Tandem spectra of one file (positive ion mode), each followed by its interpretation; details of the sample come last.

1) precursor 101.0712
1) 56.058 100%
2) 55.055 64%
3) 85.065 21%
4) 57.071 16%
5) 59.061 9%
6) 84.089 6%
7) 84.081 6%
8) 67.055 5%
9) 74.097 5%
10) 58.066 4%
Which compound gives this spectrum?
Likely formula C4H8N2O ([M+H]+, ion C4H9N2O+). The spectrum may be mixed. Elutes at 10.3 min. Energy setting: 40.

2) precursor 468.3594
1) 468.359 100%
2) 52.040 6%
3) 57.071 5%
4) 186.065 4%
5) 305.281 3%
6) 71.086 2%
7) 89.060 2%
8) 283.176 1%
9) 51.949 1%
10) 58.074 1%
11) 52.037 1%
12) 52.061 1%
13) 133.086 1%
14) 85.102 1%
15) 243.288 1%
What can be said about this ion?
By mass alone: 89.060 C4H9O2+, 85.102 C6H13+, 71.086 C5H11+, 57.071 C4H9+. Often a marker: 89.060 (polyethylene glycol unit); isomers are possible. Elutes at 10.6 min. Energy setting: 40.

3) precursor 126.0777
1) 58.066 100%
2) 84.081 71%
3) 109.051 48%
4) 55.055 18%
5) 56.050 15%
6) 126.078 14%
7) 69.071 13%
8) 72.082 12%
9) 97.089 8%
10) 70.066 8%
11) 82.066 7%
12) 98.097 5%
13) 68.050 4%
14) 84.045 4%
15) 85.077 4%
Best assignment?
Likely formula C4H7N5 ([M+H]+, ion C4H8N5+). (p = 0.82) The spectrum may be mixed. Elutes at 10.7 min. Energy setting: 40.
Peak formulas, by exact mass: m/z 126.078 C4H8N5+ precursor; m/z 109.051 C4H5N4+
Chance of each structure for C4H7N5 [M+H]+: 2-(1H-imidazol-5-yl)guanidine, NC(N)=Nc1cnc[nH]1: 0.16; 2,4,6-Triaminopyrimidine, Nc1cc(N)nc(N)n1: 0.10; 4-amino-1H-imidazole-5-carboximidamide, N=C(N)c1[nH]cnc1N: 0.04; other: 0.70

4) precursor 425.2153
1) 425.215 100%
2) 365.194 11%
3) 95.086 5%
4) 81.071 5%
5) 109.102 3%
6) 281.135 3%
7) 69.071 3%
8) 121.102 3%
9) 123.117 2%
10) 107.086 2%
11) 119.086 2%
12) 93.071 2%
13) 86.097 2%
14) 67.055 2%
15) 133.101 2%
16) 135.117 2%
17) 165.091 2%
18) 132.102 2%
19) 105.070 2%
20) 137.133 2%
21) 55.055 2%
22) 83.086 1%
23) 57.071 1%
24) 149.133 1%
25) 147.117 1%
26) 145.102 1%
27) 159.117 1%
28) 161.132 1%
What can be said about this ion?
Losses from the precursor: C2H4O2 to 365.194. By mass alone: 149.133 C11H17+, 147.117 C11H15+, 145.102 C11H13+, 137.133 C10H17+, 135.117 C10H15+, 133.101 C10H13+, 132.102 C6H14NO2+, 123.117 C9H15+, 121.102 C9H13+, 119.086 C9H11+, 109.102 C8H13+, 107.086 C8H11+, 105.070 C8H9+, 95.086 C7H11+, 93.071 C7H9+, 86.097 C5H12N+, 83.086 C6H11+, 81.071 C6H9+, 69.071 C5H9+, 67.055 C5H7+, 57.071 C4H9+, 55.055 C4H7+. Often a marker: 86.097 (leucine or isoleucine immonium); isomers are possible. Elutes at 10.7 min. Energy setting: 40.

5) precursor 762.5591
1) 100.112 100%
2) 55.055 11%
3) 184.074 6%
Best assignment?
By mass alone: 100.112 C6H14N+, 55.055 C4H7+. Elutes at 10.6 min. Energy setting: 40.

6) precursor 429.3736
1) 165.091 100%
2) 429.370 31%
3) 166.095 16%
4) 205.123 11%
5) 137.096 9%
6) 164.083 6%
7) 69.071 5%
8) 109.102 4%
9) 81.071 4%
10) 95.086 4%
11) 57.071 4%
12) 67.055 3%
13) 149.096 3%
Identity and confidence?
Likely formula C29H48O2 ([M+H]+, ion C29H49O2+). Class: Prenol lipids. (p = 0.81). Elutes at 10.7 min. Energy setting: 40.
Peak formulas, by exact mass: m/z 429.370 C29H49O2+ precursor; m/z 205.123 C13H17O2+; m/z 165.091 C10H13O2+; m/z 137.096 C9H13O+; m/z 109.102 C8H13+; m/z 81.071 C6H9+; m/z 69.071 C5H9+
Chance of each structure for C29H48O2 [M+H]+: Cc1c(C)c2c(c(C)c1O)CCC(C)(C=CCC(C)CCCC(C)CCCC(C)C)O2: 0.19; Cc1c(C)c2c(c(C)c1O)CCC(C)(CCCC(C)CCCC(C)CCC1CC1C)O2: 0.05; C=C(C)C(CCC(C)CCCC(C)C)CCC1(C)CCc2c(C)c(O)c(C)c(C)c2O1: 0.04; CCCCCCCCCCCCCC=CCC1(C)CCc2c(C)c(O)c(C)c(C)c2O1: 0.03; other: 0.69

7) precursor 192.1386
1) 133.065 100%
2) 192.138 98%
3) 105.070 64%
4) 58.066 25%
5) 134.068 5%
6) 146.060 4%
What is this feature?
Tentatively (4-acetylphenyl)methyl-trimethylazanium, CC(=O)c1ccc(C[N+](C)(C)C)cc1 or a related isomer (C12H18NO, [M]+). (p = 0.52). Elutes at 10.7 min. Energy setting: 40.
Peak formulas, by exact mass: m/z 192.138 C12H18NO+ precursor; m/z 133.065 C9H9O+; m/z 105.070 C8H9+; m/z 58.066 C3H8N+
Chance of each structure for C12H18NO [M]+: (4-acetylphenyl)methyl-trimethylazanium, CC(=O)c1ccc(C[N+](C)(C)C)cc1: 0.43; other: 0.57

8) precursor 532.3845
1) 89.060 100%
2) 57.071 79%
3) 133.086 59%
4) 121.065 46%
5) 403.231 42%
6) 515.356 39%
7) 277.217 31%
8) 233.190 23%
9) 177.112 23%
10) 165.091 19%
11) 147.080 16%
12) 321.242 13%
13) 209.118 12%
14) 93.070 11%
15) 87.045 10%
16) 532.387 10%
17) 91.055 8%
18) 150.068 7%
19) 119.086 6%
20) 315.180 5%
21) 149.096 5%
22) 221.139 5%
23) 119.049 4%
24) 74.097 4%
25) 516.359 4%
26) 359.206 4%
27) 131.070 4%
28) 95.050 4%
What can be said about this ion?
Tentatively CC(C)(C)CC(C)(C)c1ccc(OCCOCCOCCOCCOCCOCCOCCO)cc1 or a related isomer (C28H50O8, [M+NH4]+). Class: Benzene and substituted derivatives. (p = 0.52). Elutes at 11.1 min. Energy setting: 40.
Peak formulas, by exact mass: m/z 532.387 C28H54NO8+ precursor; m/z 277.217 C18H29O2+; m/z 209.118 C12H17O3+; m/z 165.091 C10H13O2+; m/z 149.096 C10H13O+; m/z 147.080 C10H11O+; m/z 121.065 C8H9O+; m/z 119.086 C9H11+; m/z 119.049 C8H7O+; m/z 93.070 C7H9+; m/z 91.055 C7H7+; m/z 87.045 C4H7O2+; m/z 57.071 C4H9+
Chance of each structure for C28H50O8 [M+NH4]+: CC(C)(C)CC(C)(C)c1ccc(OCCOCCOCCOCCOCCOCCOCCO)cc1: 0.44; other: 0.56

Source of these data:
Organism: Mus musculus
Acquired on: ABI Sciex 5600 TripleTOF
Preparation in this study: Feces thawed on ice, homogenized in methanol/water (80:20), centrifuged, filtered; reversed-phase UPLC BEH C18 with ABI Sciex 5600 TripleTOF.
Study design: Ovariectomized mice were given irisin or saline, with sham-operated mice as controls, to test effects on bone repair and gut protection. Fecal metabolomics was run on mice.
Material: Feces
Treatment: ovariectomy plus saline injection
Sample: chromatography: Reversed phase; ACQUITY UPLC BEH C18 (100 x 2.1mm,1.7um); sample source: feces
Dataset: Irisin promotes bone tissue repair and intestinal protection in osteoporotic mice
